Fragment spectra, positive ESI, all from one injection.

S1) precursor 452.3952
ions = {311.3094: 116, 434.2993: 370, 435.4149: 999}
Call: Ion formula C24H54NO6+; adduct and structure open. This scan alone may not settle the call. Much of the strong signal is not assigned to this ion. tR 413 s.

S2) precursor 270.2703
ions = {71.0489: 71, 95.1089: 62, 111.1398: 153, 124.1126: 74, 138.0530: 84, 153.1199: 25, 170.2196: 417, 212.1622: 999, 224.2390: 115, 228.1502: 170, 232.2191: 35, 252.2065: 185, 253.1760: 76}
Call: Unassigned. tR 398 s.

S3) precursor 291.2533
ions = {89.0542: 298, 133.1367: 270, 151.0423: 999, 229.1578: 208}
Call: Best ion formula, uncertain: C16H35O4+. This scan alone may not settle the call. Much of the strong signal is not assigned to this ion. tR 399 s.

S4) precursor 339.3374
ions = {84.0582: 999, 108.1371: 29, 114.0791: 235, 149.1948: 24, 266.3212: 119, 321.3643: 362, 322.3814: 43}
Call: Ion formula C21H43N2O+; adduct and structure open. This scan alone may not settle the call. tR 423 s.

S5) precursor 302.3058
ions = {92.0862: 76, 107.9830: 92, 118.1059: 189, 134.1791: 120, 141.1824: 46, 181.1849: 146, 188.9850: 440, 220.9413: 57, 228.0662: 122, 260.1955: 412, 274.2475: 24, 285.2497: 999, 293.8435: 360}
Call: Ion formula C18H40NO2+; adduct and structure open. Much of the strong signal is not assigned to this ion. tR 418 s.

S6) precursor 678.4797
ions = {121.0651: (165, "C8H9O+"), 131.0704: (59, "C6H11O3+"), 133.0862: (999, "C6H13O3+"), 147.0812: (125, "C10H11O+"), 149.0972: (86, "C10H13O+"), 165.0909: (226, "C10H13O2+"), 177.1125: (266, "C8H17O4+"), 191.1067: (61, "C12H15O2+"), 209.1184: (93, "C12H17O3+"), 221.1388: (81, "C10H21O5+"), 247.2065: (575, "C17H27O+"), 289.2542: 67, 291.2324: (746, "C19H31O2+"), 335.2598: 65}
Call: Tentatively CCCCCCCCCc1ccc(OCCOCCOCCOCCOCCOCCOCCOCCOCCOCCO)cc1 or a related isomer (C35H64O11, [M+NH4]+). tR 418 s.
Structure candidates for C35H64O11 [M+NH4]+, most likely first: CCCCCCCCCc1ccc(OCCOCCOCCOCCOCCOCCOCCOCCOCCOCCO)cc1 (0.34) | CC(C)CC(C)CC(C)c1ccc(OCCOCCOCCOCCOCCOCCOCCOCCOCCOCCO)cc1 (0.06) | CCC(C)CCC(CC)c1ccc(OCCOCCOCCOCCOCCOCCOCCOCCOCCOCCO)cc1 (0.06) | CCCCCCC(C)(C)c1ccc(OCCOCCOCCOCCOCCOCCOCCOCCOCCOCCO)cc1 (0.04) | CC(C)CCCCCCc1ccc(OCCOCCOCCOCCOCCOCCOCCOCCOCCOCCO)cc1 (0.03) | other (0.47)

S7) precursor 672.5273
ions = {97.1011: (75, "C7H13+"), 99.1161: 20, 111.1164: 24, 113.1322: 33, 117.0913: (126, "C6H13O2+"), 131.0701: (46, "C6H11O3+"), 133.0862: (999, "C6H13O3+"), 135.1013: 31, 175.0964: 38, 177.1125: (283, "C8H17O4+"), 197.2259: 22, 209.1086: 20, 285.2789: 31, 324.0736: 29}
Call: Tentatively CCCCCCCCCCCCCCOCCOCCOCCOCCOCCOCCOCCOCCOCCOCCO or a related isomer (C34H70O11, [M+NH4]+). tR 408 s.
Structure candidates for C34H70O11 [M+NH4]+, most likely first: CCCCCCCCCCCCCCOCCOCCOCCOCCOCCOCCOCCOCCOCCOCCO (0.30) | other (0.70)

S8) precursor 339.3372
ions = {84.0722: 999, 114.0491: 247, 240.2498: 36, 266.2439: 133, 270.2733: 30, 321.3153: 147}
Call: Ion formula C21H43N2O+; adduct and structure open. This scan alone may not settle the call. Much of the strong signal is not assigned to this ion. tR 403 s.

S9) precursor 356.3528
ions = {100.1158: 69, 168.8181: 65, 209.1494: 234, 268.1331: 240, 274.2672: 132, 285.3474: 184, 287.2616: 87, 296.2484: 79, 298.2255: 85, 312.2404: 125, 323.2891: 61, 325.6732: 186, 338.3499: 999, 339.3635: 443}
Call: Best ion formula, uncertain: C22H46NO2+. Much of the strong signal is not assigned to this ion. tR 423 s.

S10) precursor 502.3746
ions = {119.0859: (62, "C9H11+"), 121.0650: (430, "C8H9O+"), 133.0863: 999, 147.0805: (100, "C10H11O+"), 165.0914: (648, "C10H13O2+"), 177.1127: 262, 203.1803: (63, "C15H23+"), 209.1179: (278, "C12H17O3+"), 247.2062: (387, "C17H27O+"), 271.1549: (104, "C14H23O5+"), 291.2326: 677, 359.2071: (400, "C18H31O7+"), 361.2744: 490, 485.3499: 85}
Call: Tentatively CCCCCCCCCc1ccc(OCCOCCOCCOCCOCCOCCO)cc1 or a related isomer (C27H48O7, [M+NH4]+). tR 415 s.
Structure candidates for C27H48O7 [M+NH4]+, most likely first: CCCCCCCCCc1ccc(OCCOCCOCCOCCOCCOCCO)cc1 (0.21) | CCCCCCC(C)(C)c1ccc(OCCOCCOCCOCCOCCOCCO)cc1 (0.09) | other (0.70)

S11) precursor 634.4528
ions = {121.0650: (212, "C8H9O+"), 131.0702: (77, "C6H11O3+"), 133.0861: (999, "C6H13O3+"), 147.0806: (116, "C10H11O+"), 149.0963: (83, "C10H13O+"), 163.1124: (47, "C11H15O+"), 165.0911: (263, "C10H13O2+"), 177.1128: (259, "C8H17O4+"), 209.1179: (109, "C12H17O3+"), 221.1387: (51, "C10H21O5+"), 247.2060: (466, "C17H27O+"), 273.2219: (74, "C19H29O+"), 291.2323: (893, "C19H31O2+"), 335.2598: 53}
Call: Tentatively Nonoxynol-9, CCCCCCCCCc1ccc(OCCOCCOCCOCCOCCOCCOCCOCCOCCO)cc1 (C33H60O10, [M+NH4]+). tR 396 s.
Structure candidates for C33H60O10 [M+NH4]+, most likely first: Nonoxynol-9, CCCCCCCCCc1ccc(OCCOCCOCCOCCOCCOCCOCCOCCOCCO)cc1 (0.51) | CCC(C)CCC(CC)c1ccc(OCCOCCOCCOCCOCCOCCOCCOCCOCCO)cc1 (0.07) | CCC(C)CC(C)(CC)c1ccc(OCCOCCOCCOCCOCCOCCOCCOCCOCCO)cc1 (0.06) | CCCCCCC(C)(C)c1ccc(OCCOCCOCCOCCOCCOCCOCCOCCOCCO)cc1 (0.05) | other (0.31)

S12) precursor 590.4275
ions = {121.0652: (223, "C8H9O+"), 131.0706: (63, "C6H11O3+"), 133.0863: 999, 147.0809: (121, "C10H11O+"), 165.0914: (292, "C10H13O2+"), 177.1125: 289, 191.1070: (42, "C12H15O2+"), 209.1176: (154, "C12H17O3+"), 247.2064: (394, "C17H27O+"), 273.2220: (71, "C19H29O+"), 291.2327: (741, "C19H31O2+"), 335.2587: 58, 447.2578: 62, 590.4310: (133, "C31H60NO9+ (precursor)")}
Call: Tentatively CCCCCCCCCc1ccc(OCCOCCOCCOCCOCCOCCOCCOCCO)cc1 or a related isomer (C31H56O9, [M+NH4]+). tR 404 s.
Structure candidates for C31H56O9 [M+NH4]+, most likely first: CCCCCCCCCc1ccc(OCCOCCOCCOCCOCCOCCOCCOCCO)cc1 (0.40) | CCCCCCC(C)(C)c1ccc(OCCOCCOCCOCCOCCOCCOCCOCCO)cc1 (0.08) | CCCCC(CCCC)c1ccc(OCCOCCOCCOCCOCCOCCOCCOCCO)cc1 (0.04) | CCC(C)CCC(CC)c1ccc(OCCOCCOCCOCCOCCOCCOCCOCCO)cc1 (0.04) | other (0.44)

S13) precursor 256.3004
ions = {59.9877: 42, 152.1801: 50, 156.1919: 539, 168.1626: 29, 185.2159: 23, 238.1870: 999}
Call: Best ion formula, uncertain: C17H38N+. Much of the strong signal is not assigned to this ion. tR 412 s.

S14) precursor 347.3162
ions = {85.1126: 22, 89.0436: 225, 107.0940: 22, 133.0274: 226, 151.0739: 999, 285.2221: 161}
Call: Ion formula C20H43O4+; adduct and structure open. This scan alone may not settle the call. tR 407 s.

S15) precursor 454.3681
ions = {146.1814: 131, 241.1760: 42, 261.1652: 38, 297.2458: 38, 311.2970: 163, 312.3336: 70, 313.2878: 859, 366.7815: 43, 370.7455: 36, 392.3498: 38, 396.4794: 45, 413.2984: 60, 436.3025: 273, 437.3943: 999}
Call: Best ion formula, uncertain: C30H48NO2+. This scan alone may not settle the call. Much of the strong signal is not assigned to this ion. tR 394 s.

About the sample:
Species: Homo sapiens
MS platform: LTQ Orbitrap Velos
Time: 48 h
Material: cells
Treatment: viral protein orf10 plasmid
Strain: HEK293T
Study: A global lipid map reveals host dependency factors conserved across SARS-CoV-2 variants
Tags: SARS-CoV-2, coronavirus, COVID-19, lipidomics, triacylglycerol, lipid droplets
